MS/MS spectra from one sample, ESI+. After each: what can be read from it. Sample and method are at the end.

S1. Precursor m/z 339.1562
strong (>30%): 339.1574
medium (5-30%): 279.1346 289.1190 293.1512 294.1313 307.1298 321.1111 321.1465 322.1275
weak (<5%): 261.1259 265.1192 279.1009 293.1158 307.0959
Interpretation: Neutral losses: CH4O to 307.1298, CH2O2 to 293.1512, C2H4O2 to 279.1346. Formula: undetermined. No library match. Observed at 3.2 min.

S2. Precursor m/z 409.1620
strong (>30%): 377.1372 391.1485 [C22H24NaO5+ (H2O lost)]
Interpretation: Ion formula probably C22H26NaO6+. Estimated probability 0.72. Observed at 3.2 min.

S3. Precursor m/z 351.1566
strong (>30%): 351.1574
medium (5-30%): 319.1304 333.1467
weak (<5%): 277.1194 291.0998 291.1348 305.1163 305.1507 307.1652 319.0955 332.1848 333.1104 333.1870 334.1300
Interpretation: Reads as metal adduct ion. Estimated probability 0.54. Observed at 3.3 min.

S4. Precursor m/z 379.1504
strong (>30%): 379.1489 [C21H24NaO5+ (precursor)]
medium (5-30%): 347.1244 [C20H20NaO4+ (CH4O lost)] 361.1393 [C21H22NaO4+ (H2O lost)] 361.1785
Interpretation: Ion formula probably C21H24NaO5+. Estimated probability 0.53. Observed at 3.3 min.

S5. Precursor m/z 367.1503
strong (>30%): 367.1502 [C20H24NaO5+ (precursor)]
medium (5-30%): 293.1144 [C17H18NaO3+ (C3H6O2 lost)] 307.1300 [C18H20NaO3+ (C2H4O2 lost)] 321.1445 [C19H22NaO3+ (CH2O2 lost)] 335.1245 [C19H20NaO4+ (CH4O lost)] 335.1611 348.1448 349.1398 [C20H22NaO4+ (H2O lost)] 349.1781
weak (<5%): 292.1552 293.1527 [C20H21O2+ (H3NaO3 lost)] 317.1141 322.1298 350.1240
Interpretation: Ion formula probably C20H24NaO5+. Estimated probability 0.69. Observed at 3.3 min.

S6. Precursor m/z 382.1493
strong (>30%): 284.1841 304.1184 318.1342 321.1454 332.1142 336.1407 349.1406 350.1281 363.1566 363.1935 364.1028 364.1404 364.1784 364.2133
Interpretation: Reads as metal adduct ion. This scan alone may not settle the call. Estimated probability 0.70. Observed at 3.3 min.

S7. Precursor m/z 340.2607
strong (>30%): 322.2482 [C18H32N3O2+ (H2O lost)] 340.2589 [C18H34N3O3+ (precursor)]
medium (5-30%): 209.1644 [C12H21N2O+] 227.1750 [C12H23N2O2+]
weak (<5%): 114.0911 280.1160 294.1341 308.1126 322.1289 323.2517
Interpretation: [M+H]+ of C18H33N3O3, probably O=C1CCCCCNC(=O)CCCCCNC(=O)CCCCCN1. Class: Lactams. Estimated probability 0.74. Observed at 3.4 min.
Possible structures for C18H33N3O3 [M+H]+ (probability): O=C1CCCCCNC(=O)CCCCCNC(=O)CCCCCN1 0.74 | none of these 0.26

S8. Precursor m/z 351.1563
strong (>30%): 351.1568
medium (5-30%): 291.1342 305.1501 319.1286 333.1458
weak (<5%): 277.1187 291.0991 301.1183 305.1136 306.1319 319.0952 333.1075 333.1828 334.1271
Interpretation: Reads as metal adduct ion. Estimated probability 0.54. Observed at 3.5 min.

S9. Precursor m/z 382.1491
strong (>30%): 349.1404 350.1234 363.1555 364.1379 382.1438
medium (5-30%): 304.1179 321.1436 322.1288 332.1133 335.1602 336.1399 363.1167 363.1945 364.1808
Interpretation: Neutral losses: H2O to 364.1379. Formula: undetermined. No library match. Observed at 3.7 min.

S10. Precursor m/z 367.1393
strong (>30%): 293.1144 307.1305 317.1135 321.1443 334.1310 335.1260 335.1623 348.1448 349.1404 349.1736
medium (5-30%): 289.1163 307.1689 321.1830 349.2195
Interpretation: Reads as metal adduct ion. Estimated probability 0.51. Observed at 3.7 min.

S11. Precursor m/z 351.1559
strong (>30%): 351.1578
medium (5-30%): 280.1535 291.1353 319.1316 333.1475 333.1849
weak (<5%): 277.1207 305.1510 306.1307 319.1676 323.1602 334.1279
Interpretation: Reads as metal adduct ion. Estimated probability 0.54. Observed at 3.7 min.

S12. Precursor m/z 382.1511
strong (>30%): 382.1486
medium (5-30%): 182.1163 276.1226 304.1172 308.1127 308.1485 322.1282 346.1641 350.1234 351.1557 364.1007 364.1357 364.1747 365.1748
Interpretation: Neutral losses: CH4O to 350.1234, C2H4O2 to 322.1282. Formula: undetermined. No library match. Observed at 3.8 min.

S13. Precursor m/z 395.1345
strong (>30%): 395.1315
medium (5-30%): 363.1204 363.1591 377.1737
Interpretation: Ion formula probably C19H23O9+. This scan alone may not settle the call. Observed at 3.9 min.

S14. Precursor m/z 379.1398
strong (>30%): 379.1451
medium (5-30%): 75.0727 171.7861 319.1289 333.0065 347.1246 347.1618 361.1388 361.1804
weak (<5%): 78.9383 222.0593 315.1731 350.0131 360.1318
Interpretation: Ion formula probably C19H23O8+. This scan alone may not settle the call. Observed at 3.9 min.

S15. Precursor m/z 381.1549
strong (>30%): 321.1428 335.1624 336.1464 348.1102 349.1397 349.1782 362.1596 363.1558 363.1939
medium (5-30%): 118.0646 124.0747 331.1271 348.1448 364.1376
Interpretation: Ion formula probably C20H21N4O4+. Observed at 4.0 min.

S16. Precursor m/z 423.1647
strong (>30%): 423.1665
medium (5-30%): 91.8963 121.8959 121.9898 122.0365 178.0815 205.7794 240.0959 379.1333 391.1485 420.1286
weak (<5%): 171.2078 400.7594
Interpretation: Ion formula C21H27O9+; adduct and structure open. This scan alone may not settle the call. Observed at 4.2 min.

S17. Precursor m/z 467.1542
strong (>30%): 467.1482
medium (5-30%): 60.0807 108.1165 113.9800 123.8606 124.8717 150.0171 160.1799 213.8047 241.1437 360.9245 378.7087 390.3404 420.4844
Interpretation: Ion formula probably C22H27O11+. This scan alone may not settle the call. Observed at 4.2 min.

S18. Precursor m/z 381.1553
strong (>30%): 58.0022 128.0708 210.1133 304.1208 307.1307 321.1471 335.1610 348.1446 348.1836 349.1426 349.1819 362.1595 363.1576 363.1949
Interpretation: Ion formula probably C19H25O8+. This scan alone may not settle the call. Observed at 4.2 min.

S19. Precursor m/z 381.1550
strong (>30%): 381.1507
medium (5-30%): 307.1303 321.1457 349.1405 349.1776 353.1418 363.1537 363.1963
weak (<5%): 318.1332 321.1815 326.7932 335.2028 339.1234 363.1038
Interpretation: Ion formula C19H25O8+; adduct and structure open. This scan alone may not settle the call. Observed at 4.4 min.

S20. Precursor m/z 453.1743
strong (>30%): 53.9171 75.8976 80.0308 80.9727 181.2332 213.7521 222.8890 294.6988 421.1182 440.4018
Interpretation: Ion formula probably C22H29O10+. This ion alone may not settle the call. Observed at 4.6 min.

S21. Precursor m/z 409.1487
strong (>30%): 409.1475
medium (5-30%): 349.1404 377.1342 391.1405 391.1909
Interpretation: Ion formula C20H25O9+; adduct and structure open. This scan alone may not settle the call. Observed at 4.7 min.

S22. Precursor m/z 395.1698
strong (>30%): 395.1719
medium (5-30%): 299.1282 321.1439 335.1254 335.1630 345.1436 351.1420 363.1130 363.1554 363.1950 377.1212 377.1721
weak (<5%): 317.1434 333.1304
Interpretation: Ion formula C20H27O8+; adduct and structure open. This scan alone may not settle the call. Observed at 4.7 min.

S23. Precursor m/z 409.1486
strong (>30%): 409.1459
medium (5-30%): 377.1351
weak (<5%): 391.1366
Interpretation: Ion formula probably C20H25O9+. This scan alone may not settle the call. Observed at 4.7 min.

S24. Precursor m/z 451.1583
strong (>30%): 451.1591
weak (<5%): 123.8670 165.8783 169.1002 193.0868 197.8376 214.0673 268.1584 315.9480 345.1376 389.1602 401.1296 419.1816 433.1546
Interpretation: Ion formula C22H27O10+; adduct and structure open. This scan alone may not settle the call. Observed at 4.7 min.

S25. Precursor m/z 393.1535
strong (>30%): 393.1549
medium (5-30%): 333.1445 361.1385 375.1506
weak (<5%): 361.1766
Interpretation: Ion formula C20H25O8+; adduct and structure open. This scan alone may not settle the call. Observed at 4.8 min.

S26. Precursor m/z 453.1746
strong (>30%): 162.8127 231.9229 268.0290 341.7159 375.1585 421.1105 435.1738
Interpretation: Ion formula probably C22H29O10+. This ion alone may not settle the call. Observed at 4.8 min.

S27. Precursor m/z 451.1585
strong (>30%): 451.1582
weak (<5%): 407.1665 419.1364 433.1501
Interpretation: Ion formula probably C22H27O10+. This scan alone may not settle the call. Observed at 4.9 min.

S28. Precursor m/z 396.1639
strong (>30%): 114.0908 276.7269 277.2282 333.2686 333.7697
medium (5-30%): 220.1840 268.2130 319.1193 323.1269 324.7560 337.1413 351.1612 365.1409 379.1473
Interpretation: Ion formula probably C19H26NO8+. This scan alone may not settle the call. Some main peaks are unassigned, so the spectrum may be mixed. Observed at 4.9 min.

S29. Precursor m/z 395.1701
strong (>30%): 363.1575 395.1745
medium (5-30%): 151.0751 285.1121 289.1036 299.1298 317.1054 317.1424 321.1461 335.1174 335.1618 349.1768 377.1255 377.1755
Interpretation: Low-mass fragments fit 151.0751 C9H11O2+. Formula: undetermined. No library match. Observed at 5.0 min.

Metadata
Source given for the study: environmental samples
Acquired on: Q Exactive
Setting: Eastern Tropical North Pacific, deep water (>500 m)
Material: deep seawater dissolved organic matter
Study: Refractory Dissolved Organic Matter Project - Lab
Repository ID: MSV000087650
